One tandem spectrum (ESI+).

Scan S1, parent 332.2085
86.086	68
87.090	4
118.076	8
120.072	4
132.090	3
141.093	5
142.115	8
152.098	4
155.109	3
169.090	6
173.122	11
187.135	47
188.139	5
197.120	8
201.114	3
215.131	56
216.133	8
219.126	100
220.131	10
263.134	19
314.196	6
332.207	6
Best ion formula, uncertain: C16H30NO6+. This spectrum alone may not be enough to confirm it. Elutes at 2.3 min.

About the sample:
Organism listed for the study: Homo sapiens
Mass spectrometer: maXis
Medium: tryptic soy broth
Material: culture supernatant
Extract: SPE, 100% methanol elution
Method: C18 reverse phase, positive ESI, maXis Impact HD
Strain: Aggregatibacter aphrophilus F0387
Setting: aerobic
Study: HMP cultures full set
